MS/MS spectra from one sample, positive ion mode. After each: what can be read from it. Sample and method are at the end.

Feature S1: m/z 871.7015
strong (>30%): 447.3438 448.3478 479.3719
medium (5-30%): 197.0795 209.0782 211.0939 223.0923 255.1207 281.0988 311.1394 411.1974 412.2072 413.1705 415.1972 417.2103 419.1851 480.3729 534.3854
Best ion formula, uncertain: C52H96NaO8+. This ion alone may not settle the call. (p = 0.58). Elutes at 6.2 min.

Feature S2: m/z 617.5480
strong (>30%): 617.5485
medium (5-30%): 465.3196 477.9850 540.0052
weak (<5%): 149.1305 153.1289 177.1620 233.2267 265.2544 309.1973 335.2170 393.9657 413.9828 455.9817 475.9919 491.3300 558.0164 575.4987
Best ion formula, uncertain: C38H74NaO4+. This ion alone may not settle the call. Elutes at 6.3 min.

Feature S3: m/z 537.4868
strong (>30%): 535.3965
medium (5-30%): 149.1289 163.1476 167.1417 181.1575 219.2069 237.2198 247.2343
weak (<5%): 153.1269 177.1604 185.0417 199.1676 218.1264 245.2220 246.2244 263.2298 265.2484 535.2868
Peaks explained: 237.2198 C16H29O+, 181.1575 C12H21O+, 163.1476 C12H19+. Best ion formula, uncertain: C34H65O4+. Some main peaks are unassigned, so the spectrum may be mixed. Elutes at 6.9 min.

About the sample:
MS platform: maXis
Sample metadata: run type: standard; method: LC-MS/MS, maXis Q-ToF, positive mode; material: synthetic acyl ester mixture with fatty acid C20:0
Dataset: Synthetic mixtures of acyl esters
